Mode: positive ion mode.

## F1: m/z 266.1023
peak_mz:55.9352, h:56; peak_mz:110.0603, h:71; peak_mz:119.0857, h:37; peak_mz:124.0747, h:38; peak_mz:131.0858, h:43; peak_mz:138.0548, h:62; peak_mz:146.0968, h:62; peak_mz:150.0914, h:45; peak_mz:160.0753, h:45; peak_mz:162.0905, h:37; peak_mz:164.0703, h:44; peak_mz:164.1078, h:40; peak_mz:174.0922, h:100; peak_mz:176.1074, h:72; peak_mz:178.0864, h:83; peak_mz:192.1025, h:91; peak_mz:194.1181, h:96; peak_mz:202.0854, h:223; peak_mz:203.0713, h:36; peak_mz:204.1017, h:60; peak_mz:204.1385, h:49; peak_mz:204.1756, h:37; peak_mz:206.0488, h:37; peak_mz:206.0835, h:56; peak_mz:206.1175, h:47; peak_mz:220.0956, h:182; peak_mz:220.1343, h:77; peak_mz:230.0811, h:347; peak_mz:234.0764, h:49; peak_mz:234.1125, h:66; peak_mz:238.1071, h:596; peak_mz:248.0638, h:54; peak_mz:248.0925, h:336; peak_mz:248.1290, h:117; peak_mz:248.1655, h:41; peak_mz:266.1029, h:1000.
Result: Composition C13H16NO5+; not identified further. Confidence 0.99. Observed at 2.8 min.
Peaks:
  266.1029 C13H16NO5+ precursor
  248.0925 C13H14NO4+ loss of H2O
  234.0764 C12H12NO4+ loss of CH4O
  230.0811 C13H12NO3+ loss of 2 H2O
  204.1017 C12H14NO2+ loss of CH2O3
  203.0713 C12H11O3+ loss of CH5NO2
  194.1181 C11H16NO2+ loss of C2O3
  192.1025 C11H14NO2+ loss of C2H2O3
  178.0864 C10H12NO2+ loss of C3H4O3
  176.1074 C11H14NO+ loss of C2H2O4
  174.0922 C11H12NO+ loss of C2H4O4
  164.1078 C10H14NO+ loss of C3H2O4
  164.0703 C9H10NO2+ loss of C4H6O3
  160.0753 C10H10NO+ loss of C3H6O4
  150.0914 C9H12NO+ loss of C4H4O4
  146.0968 C10H12N+ loss of C3H4O5
  138.0548 C7H8NO2+ loss of C6H8O3
  131.0858 C10H11+ loss of C3H5NO5
  119.0857 C9H11+ loss of C4H5NO5
  110.0603 C6H8NO+ loss of C7H8O4

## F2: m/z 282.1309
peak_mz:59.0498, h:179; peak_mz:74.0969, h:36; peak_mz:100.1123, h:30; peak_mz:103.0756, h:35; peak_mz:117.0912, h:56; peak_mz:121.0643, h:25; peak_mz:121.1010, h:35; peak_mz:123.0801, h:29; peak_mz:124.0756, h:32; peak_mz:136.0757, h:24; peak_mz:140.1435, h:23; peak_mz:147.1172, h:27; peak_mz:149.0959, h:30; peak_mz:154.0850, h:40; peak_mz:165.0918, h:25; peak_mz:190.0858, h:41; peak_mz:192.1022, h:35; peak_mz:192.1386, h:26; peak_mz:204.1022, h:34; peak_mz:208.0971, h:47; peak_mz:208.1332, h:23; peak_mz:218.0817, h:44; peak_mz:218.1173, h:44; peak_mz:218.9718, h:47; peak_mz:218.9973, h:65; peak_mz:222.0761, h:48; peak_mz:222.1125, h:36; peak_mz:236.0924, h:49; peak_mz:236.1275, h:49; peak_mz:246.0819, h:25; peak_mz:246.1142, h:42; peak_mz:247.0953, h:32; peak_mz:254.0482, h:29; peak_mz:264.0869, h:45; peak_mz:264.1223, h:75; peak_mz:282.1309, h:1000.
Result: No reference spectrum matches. No formula scored well. Precursor loses H2O to 264.1223, H2O + NH3 to 247.0953. By mass alone: 140.1435 C9H18N+, 117.0912 C6H13O2+, 103.0756 C5H11O2+, 100.1123 C6H14N+, 74.0969 C4H12N+. Observed at 3.0 min.

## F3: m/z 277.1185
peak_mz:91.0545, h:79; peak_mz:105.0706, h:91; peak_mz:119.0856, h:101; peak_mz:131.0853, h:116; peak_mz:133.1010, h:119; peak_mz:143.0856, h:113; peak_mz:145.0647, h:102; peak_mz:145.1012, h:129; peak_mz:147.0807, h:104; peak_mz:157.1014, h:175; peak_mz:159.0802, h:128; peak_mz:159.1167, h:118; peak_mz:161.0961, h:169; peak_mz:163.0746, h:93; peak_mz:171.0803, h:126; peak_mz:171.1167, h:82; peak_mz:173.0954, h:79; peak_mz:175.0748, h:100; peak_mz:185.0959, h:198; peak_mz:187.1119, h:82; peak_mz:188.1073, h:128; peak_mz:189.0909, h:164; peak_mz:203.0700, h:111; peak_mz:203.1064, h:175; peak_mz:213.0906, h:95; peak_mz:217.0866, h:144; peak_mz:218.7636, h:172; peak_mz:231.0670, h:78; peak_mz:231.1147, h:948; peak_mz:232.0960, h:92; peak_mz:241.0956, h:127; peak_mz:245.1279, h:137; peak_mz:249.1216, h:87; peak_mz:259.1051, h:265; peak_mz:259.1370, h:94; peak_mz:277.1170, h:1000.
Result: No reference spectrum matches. No formula scored well. Precursor loses CH2O2 to 231.1147. By mass alone: 157.1014 C12H13+, 145.1012 C11H13+, 143.0856 C11H11+, 119.0856 C9H11+, 105.0706 C8H9+, 91.0545 C7H7+. Observed at 2.7 min.

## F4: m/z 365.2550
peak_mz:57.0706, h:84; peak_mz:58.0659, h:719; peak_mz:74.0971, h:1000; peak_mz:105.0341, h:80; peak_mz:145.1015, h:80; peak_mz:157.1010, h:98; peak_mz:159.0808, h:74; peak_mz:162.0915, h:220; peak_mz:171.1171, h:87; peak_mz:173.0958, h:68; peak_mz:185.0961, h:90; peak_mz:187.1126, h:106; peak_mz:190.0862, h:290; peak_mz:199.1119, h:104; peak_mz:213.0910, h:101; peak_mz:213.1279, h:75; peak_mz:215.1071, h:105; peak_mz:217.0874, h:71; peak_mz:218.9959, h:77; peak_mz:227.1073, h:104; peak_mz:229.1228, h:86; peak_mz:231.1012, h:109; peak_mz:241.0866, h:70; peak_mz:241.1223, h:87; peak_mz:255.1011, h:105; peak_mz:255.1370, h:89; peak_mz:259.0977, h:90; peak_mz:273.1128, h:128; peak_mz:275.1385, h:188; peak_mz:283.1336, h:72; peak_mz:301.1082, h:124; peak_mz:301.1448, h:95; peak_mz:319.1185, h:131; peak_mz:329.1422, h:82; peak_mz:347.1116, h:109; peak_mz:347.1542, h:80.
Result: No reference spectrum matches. No formula scored well. By mass alone: 171.1171 C13H15+, 162.0915 C10H12NO+, 145.1015 C11H13+, 74.0971 C4H12N+. Observed at 3.7 min.

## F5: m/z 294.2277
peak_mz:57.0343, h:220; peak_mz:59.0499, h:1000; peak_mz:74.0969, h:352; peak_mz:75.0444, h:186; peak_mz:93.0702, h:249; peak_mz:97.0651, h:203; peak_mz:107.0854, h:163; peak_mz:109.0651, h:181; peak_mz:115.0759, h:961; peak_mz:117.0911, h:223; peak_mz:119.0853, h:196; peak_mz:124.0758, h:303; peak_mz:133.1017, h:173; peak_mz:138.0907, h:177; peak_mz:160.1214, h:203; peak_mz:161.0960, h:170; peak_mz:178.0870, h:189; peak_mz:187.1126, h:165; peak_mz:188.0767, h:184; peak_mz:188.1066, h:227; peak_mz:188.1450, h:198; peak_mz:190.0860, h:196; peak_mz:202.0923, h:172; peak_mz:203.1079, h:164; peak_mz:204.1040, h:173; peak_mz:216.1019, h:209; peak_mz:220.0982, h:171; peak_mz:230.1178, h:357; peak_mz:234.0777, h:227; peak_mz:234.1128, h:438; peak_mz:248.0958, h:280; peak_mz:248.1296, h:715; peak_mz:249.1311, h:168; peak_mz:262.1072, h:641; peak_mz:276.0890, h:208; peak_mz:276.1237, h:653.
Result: Ion formula probably C14H32NO5+. This spectrum alone may not be enough to confirm it. Observed at 3.6 min.

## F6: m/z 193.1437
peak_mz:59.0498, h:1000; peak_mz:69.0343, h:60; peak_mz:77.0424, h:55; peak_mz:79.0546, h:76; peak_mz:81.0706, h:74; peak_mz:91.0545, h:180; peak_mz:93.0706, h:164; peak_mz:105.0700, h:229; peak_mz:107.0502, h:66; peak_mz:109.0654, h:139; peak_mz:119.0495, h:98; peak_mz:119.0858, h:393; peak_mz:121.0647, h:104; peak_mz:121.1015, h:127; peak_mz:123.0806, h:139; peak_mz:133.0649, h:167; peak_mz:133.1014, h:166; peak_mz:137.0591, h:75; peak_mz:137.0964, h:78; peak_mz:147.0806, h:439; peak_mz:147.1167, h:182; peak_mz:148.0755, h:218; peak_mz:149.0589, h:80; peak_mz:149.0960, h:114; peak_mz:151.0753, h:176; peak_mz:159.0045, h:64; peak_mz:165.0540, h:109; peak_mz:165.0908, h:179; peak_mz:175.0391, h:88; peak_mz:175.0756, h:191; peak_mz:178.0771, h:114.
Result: Likely formula C9H20O4 ([M+H]+, ion C9H21O4+). Observed at 2.6 min.

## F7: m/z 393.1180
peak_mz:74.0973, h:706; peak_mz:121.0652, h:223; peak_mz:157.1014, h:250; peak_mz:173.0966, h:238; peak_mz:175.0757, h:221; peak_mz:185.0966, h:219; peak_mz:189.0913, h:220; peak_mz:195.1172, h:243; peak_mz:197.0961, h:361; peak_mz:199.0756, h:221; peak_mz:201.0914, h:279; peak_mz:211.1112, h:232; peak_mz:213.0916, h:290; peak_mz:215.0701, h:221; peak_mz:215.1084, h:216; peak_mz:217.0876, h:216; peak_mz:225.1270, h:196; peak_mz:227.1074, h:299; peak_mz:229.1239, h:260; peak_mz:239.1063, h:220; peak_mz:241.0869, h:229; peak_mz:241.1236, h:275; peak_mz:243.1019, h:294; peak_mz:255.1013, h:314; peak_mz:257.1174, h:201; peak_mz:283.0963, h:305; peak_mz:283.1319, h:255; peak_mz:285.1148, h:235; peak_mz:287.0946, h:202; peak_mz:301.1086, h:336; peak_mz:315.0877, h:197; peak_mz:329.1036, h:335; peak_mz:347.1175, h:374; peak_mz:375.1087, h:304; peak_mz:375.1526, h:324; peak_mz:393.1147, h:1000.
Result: Ion formula probably C19H21O9+. Confidence 0.60. Observed at 3.0 min.
Peaks:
  393.1147 C19H21O9+ precursor
  375.1087 C19H19O8+ loss of H2O
  329.1036 C18H17O6+ loss of CH2O2 + H2O
  315.0877 C17H15O6+ loss of C2H6O3
  301.1086 C17H17O5+ loss of C2H4O4
  257.1174 C16H17O3+ loss of C3H4O6
  243.1019 C15H15O3+ loss of C4H6O6
  241.1236 C16H17O2+ loss of C3H4O7
  241.0869 C15H13O3+ loss of C4H8O6
  229.1239 C15H17O2+ loss of C4H4O7
  227.1074 C15H15O2+ loss of C4H6O7
  217.0876 C13H13O3+ loss of C6H8O6
  215.0701 C13H11O3+ loss of C6H10O6
  213.0916 C14H13O2+ loss of C5H8O7
  201.0914 C13H13O2+ loss of C6H8O7
  199.0756 C13H11O2+ loss of C6H10O7
  197.0961 C14H13O+ loss of C5H8O8
  195.1172 C15H15+ loss of C4H6O9
  189.0913 C12H13O2+
  185.0966 C13H13O+
  175.0757 C11H11O2+
  173.0966 C12H13O+
  157.1014 C12H13+
  121.0652 C8H9O+

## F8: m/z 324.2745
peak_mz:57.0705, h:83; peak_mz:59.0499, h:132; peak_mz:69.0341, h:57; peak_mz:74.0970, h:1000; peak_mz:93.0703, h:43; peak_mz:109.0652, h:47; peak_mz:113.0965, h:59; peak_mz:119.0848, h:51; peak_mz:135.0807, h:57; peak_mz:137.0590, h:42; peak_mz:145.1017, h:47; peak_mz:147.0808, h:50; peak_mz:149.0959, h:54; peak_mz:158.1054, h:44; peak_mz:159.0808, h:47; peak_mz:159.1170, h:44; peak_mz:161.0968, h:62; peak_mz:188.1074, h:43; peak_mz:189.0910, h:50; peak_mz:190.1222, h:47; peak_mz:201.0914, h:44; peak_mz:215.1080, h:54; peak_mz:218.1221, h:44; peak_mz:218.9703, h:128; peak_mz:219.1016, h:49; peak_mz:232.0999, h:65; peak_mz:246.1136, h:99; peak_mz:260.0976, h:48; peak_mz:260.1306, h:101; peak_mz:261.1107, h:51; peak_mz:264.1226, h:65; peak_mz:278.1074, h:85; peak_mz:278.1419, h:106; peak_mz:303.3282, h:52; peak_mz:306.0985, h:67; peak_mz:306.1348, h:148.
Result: Ion formula probably C16H38NO5+. Confidence 0.57. Observed at 3.9 min.
Peaks:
  159.1170 C12H15+ loss of C4H23NO5
  149.0959 C10H13O+ loss of C6H25NO4
  145.1017 C11H13+ loss of C5H25NO5
  135.0807 C9H11O+ loss of C7H27NO4
  113.0965 C7H13O+
  109.0652 C7H9O+
  93.0703 C7H9+
  69.0341 C4H5O+
  59.0499 C3H7O+
  57.0705 C4H9+

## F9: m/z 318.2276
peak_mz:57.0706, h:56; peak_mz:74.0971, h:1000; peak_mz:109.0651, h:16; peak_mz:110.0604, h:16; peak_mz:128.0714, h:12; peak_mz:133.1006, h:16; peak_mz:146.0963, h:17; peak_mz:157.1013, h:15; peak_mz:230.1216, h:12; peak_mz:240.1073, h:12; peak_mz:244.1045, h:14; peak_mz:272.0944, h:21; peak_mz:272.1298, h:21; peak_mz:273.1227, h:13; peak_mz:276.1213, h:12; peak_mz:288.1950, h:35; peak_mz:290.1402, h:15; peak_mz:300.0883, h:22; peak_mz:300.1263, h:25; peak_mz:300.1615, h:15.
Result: Ion formula probably C16H32NO5+. Confidence 0.57. Observed at 3.5 min.
Peaks:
  74.0971 C4H12N+
  57.0706 C4H9+

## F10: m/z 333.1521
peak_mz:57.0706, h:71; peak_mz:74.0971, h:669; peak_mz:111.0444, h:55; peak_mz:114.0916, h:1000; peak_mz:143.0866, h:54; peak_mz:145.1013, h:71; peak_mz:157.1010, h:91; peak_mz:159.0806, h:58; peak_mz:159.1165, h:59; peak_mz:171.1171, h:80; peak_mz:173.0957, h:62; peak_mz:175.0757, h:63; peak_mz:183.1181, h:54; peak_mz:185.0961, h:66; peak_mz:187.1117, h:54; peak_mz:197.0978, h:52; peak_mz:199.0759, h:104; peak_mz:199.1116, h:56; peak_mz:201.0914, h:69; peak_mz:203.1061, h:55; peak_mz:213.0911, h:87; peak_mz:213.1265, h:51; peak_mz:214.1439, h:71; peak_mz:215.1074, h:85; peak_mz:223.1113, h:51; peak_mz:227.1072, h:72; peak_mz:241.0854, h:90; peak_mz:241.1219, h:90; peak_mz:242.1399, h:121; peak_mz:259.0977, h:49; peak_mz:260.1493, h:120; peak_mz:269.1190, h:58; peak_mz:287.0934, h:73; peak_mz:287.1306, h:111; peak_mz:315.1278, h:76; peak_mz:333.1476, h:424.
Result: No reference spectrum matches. No formula scored well. By mass alone: 171.1171 C13H15+, 159.0806 C11H11O+, 145.1013 C11H13+, 114.0916 C6H12NO+, 111.0444 C6H7O2+, 74.0971 C4H12N+. Observed at 3.0 min.

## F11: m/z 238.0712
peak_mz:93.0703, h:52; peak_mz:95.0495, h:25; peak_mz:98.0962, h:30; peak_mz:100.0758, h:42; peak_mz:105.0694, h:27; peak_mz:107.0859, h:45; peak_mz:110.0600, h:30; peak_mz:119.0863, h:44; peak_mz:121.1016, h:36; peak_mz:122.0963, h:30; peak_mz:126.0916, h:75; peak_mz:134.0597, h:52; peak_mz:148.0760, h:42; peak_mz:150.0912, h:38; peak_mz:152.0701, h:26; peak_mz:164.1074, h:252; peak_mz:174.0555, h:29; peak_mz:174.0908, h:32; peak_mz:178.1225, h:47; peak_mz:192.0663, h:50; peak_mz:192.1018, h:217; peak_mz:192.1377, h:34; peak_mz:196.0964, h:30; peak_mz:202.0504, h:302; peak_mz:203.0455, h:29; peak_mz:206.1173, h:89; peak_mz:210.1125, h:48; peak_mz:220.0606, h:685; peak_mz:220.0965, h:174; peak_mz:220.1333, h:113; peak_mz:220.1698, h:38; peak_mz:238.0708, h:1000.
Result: Ion formula probably C11H12NO5+. Confidence 0.65. Observed at 2.5 min.
Peaks:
  238.0708 C11H12NO5+ precursor
  220.0606 C11H10NO4+ loss of H2O
  202.0504 C11H8NO3+ loss of 2 H2O
  192.0663 C10H10NO3+ loss of CH2O2
  174.0555 C10H8NO2+ loss of CH2O2 + H2O
  150.0912 C9H12NO+ loss of C2O4
  148.0760 C9H10NO+ loss of C2H2O4
  134.0597 C8H8NO+ loss of C3H4O4
  122.0963 C8H12N+ loss of C3O5
  119.0863 C9H11+ loss of C2HNO5
  110.0600 C6H8NO+ loss of C5H4O4
  107.0859 C8H11+ loss of C3HNO5
  93.0703 C7H9+ loss of C4H3NO5

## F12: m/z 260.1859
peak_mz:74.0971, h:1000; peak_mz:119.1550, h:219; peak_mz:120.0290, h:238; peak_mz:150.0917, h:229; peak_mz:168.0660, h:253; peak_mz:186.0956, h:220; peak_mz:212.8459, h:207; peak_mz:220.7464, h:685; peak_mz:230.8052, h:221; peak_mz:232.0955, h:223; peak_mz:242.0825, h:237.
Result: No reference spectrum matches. No formula scored well. By mass alone: 74.0971 C4H12N+. Observed at 3.2 min.

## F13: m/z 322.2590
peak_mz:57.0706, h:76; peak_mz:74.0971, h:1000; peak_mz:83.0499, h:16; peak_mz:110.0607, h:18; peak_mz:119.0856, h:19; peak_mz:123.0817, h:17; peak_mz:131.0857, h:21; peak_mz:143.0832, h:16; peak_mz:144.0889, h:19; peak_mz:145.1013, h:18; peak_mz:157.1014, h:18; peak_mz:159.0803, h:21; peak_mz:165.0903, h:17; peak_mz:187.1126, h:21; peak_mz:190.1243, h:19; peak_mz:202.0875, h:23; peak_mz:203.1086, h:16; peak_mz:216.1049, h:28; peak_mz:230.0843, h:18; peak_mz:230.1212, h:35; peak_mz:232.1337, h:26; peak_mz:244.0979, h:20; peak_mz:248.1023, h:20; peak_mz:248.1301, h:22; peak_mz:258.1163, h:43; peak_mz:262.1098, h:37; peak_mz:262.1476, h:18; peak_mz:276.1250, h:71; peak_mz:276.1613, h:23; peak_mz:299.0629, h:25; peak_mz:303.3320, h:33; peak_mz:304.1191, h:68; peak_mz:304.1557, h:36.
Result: Ion formula probably C16H36NO5+. Confidence 0.77. Observed at 3.7 min.
Peaks:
  57.0706 C4H9+

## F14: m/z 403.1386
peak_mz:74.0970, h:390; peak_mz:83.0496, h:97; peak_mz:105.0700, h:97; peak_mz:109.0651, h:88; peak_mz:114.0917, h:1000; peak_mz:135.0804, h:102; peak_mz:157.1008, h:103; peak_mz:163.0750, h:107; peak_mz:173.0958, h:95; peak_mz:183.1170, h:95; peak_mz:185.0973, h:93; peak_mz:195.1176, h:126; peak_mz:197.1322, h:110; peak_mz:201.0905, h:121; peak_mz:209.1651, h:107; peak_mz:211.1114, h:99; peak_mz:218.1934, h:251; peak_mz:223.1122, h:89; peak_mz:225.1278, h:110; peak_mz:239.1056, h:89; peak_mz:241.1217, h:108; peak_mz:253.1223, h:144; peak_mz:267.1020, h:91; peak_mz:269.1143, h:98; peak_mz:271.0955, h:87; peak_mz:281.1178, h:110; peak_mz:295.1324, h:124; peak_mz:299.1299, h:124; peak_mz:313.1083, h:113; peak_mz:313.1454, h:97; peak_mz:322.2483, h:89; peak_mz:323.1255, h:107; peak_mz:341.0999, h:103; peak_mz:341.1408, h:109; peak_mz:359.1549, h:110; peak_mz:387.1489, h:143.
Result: Ion formula probably C21H23O8+. Another ion of the same compound would help confirm this. Some main peaks are unassigned, so the spectrum may be mixed. Observed at 3.7 min.

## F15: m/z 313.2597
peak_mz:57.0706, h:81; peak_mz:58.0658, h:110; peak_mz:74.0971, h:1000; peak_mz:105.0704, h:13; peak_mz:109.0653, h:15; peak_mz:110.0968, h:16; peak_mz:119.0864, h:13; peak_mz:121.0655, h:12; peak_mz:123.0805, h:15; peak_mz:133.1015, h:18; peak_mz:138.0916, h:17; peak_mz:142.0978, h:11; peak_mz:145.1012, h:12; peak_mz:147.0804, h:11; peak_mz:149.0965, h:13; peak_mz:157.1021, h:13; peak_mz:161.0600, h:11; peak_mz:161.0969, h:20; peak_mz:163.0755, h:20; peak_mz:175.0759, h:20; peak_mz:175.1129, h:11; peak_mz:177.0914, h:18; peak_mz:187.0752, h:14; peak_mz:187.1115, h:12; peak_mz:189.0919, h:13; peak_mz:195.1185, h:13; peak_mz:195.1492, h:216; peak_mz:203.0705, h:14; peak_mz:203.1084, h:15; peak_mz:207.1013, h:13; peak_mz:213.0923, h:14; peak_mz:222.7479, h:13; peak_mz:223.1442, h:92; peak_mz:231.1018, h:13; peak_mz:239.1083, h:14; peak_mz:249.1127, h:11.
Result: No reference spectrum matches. Formula candidates: C16H33N4O2+ 0.11. By mass alone: 74.0971 C4H12N+. Observed at 3.0 min.

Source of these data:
Source given for the study: environmental samples
Instrument: Q Exactive HF
Preparation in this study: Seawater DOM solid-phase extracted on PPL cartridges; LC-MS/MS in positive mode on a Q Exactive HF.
Method: LC-MS/MS positive mode, Q Exactive HF
Material: seawater dissolved organic matter
Extract: PPL solid-phase extraction
Setting: ocean cast 43
Title: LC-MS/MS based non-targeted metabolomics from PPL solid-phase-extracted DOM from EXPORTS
